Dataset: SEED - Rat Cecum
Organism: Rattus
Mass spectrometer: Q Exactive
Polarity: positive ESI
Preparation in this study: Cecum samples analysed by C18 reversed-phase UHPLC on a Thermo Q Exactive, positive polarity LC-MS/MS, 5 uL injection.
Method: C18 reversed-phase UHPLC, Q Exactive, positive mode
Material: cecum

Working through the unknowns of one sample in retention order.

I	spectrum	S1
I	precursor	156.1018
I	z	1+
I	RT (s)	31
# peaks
156.102 | 100 <precursor> / 112.076 | 19 <C6H10NO+ (loss of C2H4O)> / 110.071 | 10 / 84.081 | 8 <C5H10N+ (loss of C3H4O2)> / 115.964 | 7
100.075 | 6 <C5H10NO+ (loss of C3H4O)> / 86.096 | 6 <C5H12N+ (loss of C3H2O2)> / 97.028 | 5 <C5H5O2+ (loss of C3H9N)> / 72.937 | 5 / 113.963 | 3
114.966 | 3 / 131.974 | 2 / 133.975 | 2 / 73.938 | 1 / 132.958 | 1
90.948 | 1 / 138.091 | 1 <C8H12NO+ (loss of H2O)> / 114.055 | 1 <C5H8NO2+ (loss of C3H6)>
Result: Ion formula probably C8H14NO2+. Confidence 0.70.

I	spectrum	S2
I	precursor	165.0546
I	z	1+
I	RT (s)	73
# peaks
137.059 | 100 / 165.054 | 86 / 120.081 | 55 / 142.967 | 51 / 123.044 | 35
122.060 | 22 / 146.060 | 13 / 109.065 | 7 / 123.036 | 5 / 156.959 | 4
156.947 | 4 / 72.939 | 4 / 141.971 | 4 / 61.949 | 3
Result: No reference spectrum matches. No formula scored well. Mass differences fit CO to 137.059, C2H2O to 123.044. Low-mass fragments fit 123.044 C7H7O2+, 109.065 C7H9O+.

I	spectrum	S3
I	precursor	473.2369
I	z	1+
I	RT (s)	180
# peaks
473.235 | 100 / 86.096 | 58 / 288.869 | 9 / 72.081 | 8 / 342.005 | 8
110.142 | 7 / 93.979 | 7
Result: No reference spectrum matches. No formula scored well. Low-mass fragments fit 86.096 C5H12N+, 72.081 C4H10N+. Commonly read as 86.096 (leucine or isoleucine immonium), though other structures fit.

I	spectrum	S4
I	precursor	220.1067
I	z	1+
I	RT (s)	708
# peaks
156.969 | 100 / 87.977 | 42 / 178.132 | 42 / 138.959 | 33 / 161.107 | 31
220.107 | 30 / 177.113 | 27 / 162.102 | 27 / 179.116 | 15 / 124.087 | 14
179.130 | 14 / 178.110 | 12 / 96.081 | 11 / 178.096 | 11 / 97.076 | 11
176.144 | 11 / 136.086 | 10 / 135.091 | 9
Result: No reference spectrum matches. No formula scored well. Mass differences fit C2H2O to 178.096. Low-mass fragments fit 162.102 C9H12N3+, 161.107 C10H13N2+, 136.086 C7H10N3+, 135.091 C8H11N2+, 124.087 C6H10N3+, 97.076 C5H9N2+, 96.081 C6H10N+.
